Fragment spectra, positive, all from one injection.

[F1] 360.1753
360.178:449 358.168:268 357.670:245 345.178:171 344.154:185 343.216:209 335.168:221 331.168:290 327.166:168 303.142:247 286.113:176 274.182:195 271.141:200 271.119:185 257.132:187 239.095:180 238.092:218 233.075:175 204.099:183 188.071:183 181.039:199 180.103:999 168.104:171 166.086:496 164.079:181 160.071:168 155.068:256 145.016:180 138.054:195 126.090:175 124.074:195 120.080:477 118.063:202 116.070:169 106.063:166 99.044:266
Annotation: Fragments with one fitting formula: 120.080 C8H10N+, 116.070 C5H10NO2+, 99.044 C5H7O2+. Possible markers: 120.080 (phenylalanine immonium). RT 249 s.

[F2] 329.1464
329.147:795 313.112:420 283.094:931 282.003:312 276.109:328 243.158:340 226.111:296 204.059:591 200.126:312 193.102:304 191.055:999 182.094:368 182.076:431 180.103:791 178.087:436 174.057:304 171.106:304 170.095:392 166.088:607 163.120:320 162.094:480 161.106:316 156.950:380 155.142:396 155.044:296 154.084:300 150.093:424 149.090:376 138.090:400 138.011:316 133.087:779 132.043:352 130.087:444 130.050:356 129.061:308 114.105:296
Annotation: Tentative composition C16H22N2NaO4+. RT 250 s.

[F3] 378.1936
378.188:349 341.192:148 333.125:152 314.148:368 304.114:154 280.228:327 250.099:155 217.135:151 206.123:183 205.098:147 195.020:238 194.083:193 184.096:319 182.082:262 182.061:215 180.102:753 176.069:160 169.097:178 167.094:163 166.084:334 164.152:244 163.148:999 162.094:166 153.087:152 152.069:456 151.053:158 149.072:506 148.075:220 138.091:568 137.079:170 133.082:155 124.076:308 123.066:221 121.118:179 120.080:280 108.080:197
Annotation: Fragments with one fitting formula: 163.148 C12H19+, 138.091 C8H12NO+, 124.076 C7H10NO+, 123.066 C5H7N4+, 108.080 C7H10N+. RT 253 s.

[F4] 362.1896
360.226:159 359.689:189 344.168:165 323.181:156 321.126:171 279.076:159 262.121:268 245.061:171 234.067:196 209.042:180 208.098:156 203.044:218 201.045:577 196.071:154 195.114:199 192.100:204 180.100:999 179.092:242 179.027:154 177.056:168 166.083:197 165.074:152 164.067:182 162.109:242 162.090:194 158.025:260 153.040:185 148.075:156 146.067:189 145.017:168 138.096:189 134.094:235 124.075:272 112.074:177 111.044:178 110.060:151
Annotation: Fragments with one fitting formula: 111.044 C6H7O2+, 110.060 C6H8NO+. RT 259 s.

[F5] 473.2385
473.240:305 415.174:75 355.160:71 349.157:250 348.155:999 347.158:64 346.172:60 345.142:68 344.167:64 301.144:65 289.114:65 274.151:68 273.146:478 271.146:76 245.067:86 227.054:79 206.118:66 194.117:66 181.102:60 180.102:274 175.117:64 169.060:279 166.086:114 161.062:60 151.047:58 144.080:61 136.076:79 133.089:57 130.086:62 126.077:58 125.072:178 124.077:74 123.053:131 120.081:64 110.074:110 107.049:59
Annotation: Fragments with one fitting formula: 169.060 C7H9N2O3+, 166.086 C9H12NO2+, 144.080 C10H10N+, 130.086 C6H12NO2+, 120.081 C8H10N+, 107.049 C7H7O+. RT 260 s.

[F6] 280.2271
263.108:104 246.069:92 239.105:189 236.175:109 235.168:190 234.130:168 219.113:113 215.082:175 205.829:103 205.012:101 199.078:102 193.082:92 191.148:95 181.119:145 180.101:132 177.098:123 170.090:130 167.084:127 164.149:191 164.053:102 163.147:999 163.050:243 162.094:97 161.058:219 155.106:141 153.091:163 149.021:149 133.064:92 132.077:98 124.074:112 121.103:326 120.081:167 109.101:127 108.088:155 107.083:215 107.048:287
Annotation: Tentative composition C17H30NO2+. Much of the strong signal is not assigned to this ion. RT 266 s.

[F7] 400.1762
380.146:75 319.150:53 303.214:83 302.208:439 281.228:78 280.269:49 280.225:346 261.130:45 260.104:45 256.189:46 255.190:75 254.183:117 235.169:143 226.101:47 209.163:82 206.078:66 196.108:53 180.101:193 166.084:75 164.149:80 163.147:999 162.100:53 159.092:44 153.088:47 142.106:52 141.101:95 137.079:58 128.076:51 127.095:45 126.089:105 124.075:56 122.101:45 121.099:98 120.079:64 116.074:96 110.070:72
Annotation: Fragments with one fitting formula: 163.147 C12H19+, 124.075 C7H10NO+. RT 266 s.

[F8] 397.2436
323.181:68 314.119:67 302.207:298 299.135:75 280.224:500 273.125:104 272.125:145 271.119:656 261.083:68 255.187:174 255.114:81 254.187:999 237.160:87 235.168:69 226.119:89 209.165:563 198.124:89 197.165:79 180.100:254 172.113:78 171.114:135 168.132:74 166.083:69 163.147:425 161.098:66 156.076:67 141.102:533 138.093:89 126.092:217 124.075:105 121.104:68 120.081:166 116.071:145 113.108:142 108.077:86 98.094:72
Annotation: Fragments with one fitting formula: 163.147 C12H19+, 156.076 C6H10N3O2+, 141.102 C7H13N2O+, 126.092 C7H12NO+, 120.081 C8H10N+, 116.071 C5H10NO2+, 113.108 C6H13N2+. Possible markers: 120.081 (phenylalanine immonium). RT 267 s.

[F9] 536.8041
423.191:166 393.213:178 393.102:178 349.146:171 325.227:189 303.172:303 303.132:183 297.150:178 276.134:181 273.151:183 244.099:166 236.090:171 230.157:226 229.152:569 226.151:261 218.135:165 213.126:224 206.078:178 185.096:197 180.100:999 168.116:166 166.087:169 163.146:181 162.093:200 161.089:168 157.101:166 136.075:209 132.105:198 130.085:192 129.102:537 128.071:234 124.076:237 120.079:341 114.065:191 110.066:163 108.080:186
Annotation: Fragments with one fitting formula: 157.101 C12H13+, 136.075 C8H10NO+, 129.102 C6H13N2O+, 128.071 C6H10NO2+, 114.065 C4H8N3O+, 108.080 C7H10N+. Possible markers: 136.075 (tyrosine immonium). RT 267 s.

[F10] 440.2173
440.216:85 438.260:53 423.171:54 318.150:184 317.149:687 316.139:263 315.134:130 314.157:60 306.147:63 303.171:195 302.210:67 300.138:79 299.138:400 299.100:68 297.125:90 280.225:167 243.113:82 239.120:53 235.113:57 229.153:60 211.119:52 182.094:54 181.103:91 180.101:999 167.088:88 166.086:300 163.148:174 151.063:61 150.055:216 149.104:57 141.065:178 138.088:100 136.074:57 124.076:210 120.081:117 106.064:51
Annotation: Tentative composition C24H30N3O5+. RT 267 s.
Assigned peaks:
- 120.081 C8H10N+
- 124.076 C7H10NO+
- 141.065 C6H9N2O2+
- 150.055 C8H8NO2+
- 163.148 C12H19+
- 166.086 C9H12NO2+
- 243.113 C14H15N2O2+
- 299.138 C17H19N2O3+
- 300.138 C21H18NO+
- 303.171 C17H23N2O3+
- 306.147 C20H20NO2+
- 315.134 C17H19N2O4+
- 317.149 C17H21N2O4+
- 440.216 precursor

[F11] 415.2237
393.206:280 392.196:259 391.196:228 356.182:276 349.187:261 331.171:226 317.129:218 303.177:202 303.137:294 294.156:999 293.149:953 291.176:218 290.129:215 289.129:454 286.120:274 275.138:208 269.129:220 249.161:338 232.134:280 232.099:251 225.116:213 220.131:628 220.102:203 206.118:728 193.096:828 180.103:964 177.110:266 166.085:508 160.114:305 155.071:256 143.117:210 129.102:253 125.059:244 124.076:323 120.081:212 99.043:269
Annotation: Fragments with one fitting formula: 129.102 C6H13N2O+, 124.076 C7H10NO+. RT 270 s.

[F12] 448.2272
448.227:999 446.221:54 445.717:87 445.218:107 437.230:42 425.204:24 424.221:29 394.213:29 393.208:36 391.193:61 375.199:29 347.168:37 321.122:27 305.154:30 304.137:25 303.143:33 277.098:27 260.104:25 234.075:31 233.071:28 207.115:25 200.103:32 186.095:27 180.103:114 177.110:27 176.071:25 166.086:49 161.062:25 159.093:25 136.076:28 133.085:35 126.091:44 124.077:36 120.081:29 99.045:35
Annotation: Fragments with one fitting formula: 133.085 C6H13O3+, 126.091 C7H12NO+, 120.081 C8H10N+. Possible markers: 133.085 (polyethylene glycol unit), 120.081 (phenylalanine immonium). RT 273 s.

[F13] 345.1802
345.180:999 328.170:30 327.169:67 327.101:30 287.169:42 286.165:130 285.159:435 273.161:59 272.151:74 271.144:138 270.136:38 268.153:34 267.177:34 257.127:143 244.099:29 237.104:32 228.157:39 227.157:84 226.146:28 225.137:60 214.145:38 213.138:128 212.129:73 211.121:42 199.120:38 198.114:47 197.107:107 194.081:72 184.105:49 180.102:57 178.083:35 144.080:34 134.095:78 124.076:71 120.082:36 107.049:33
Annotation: Tentatively CC1=NC(=Cc2[nH]c(C)c(CCC(=O)O)c2C)C(C)=C1CCC(=O)O (C19H24N2O4, [M+H]+). Class: Tetrapyrroles and derivatives. RT 276 s.
Assigned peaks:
- 107.049 C7H7O+
- 124.076 C7H10NO+
- 144.080 C10H10N+
- 194.081 C10H12NO3+
- 197.107 C13H13N2+
- 198.114 C13H14N2+•
- 212.129 C14H16N2+•
- 213.138 C14H17N2+
- 225.137 C15H17N2+
- 257.127 C15H17N2O2+
- 268.153 C14H22NO4+
- 271.144 C16H19N2O2+
- 272.151 C16H20N2O2+•
- 285.159 C17H21N2O2+
- 327.169 C19H23N2O3+
Structure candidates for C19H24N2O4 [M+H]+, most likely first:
- CC1=NC(=Cc2[nH]c(C)c(CCC(=O)O)c2C)C(C)=C1CCC(=O)O: 54%
- CC1=NC(=Cc2[nH]c(C)c(CCC(=O)O)c2C)C(CCC(=O)O)=C1C (in silico): 3%
- other: 43%

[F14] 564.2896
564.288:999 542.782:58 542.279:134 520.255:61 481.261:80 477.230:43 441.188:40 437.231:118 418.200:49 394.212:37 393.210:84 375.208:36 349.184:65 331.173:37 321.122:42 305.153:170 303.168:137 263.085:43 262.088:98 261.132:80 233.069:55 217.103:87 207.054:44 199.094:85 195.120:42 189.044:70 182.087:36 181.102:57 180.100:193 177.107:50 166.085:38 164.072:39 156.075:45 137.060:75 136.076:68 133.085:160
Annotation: Fragments with one fitting formula: 137.060 C8H9O2+, 136.076 C8H10NO+, 133.085 C6H13O3+. Possible markers: 136.076 (tyrosine immonium), 133.085 (polyethylene glycol unit). RT 278 s.

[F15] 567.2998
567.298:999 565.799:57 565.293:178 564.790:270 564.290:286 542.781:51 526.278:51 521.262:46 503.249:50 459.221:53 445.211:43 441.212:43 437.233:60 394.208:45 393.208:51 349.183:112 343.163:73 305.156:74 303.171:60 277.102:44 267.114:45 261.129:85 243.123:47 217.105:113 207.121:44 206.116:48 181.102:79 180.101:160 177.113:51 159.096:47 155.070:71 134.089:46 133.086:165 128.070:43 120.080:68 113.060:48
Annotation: Fragments with one fitting formula: 155.070 C8H11O3+, 133.086 C6H13O3+, 128.070 C6H10NO2+, 120.080 C8H10N+. Possible markers: 133.086 (polyethylene glycol unit), 120.080 (phenylalanine immonium). RT 280 s.

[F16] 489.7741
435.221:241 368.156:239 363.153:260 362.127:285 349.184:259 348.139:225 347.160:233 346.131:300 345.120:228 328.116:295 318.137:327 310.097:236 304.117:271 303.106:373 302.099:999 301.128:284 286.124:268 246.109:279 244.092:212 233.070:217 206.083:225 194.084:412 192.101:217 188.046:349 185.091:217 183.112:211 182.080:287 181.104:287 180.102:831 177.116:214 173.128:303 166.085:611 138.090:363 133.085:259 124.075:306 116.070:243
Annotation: Fragments with one fitting formula: 173.128 C8H17N2O2+, 124.075 C7H10NO+, 116.070 C5H10NO2+. RT 285 s.

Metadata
Listed for the study as a whole: Homo sapiens, Rattus norvegicus
MS platform: maXis
Preparation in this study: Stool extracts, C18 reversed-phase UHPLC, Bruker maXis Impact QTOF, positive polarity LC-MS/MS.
Material: stool
Method: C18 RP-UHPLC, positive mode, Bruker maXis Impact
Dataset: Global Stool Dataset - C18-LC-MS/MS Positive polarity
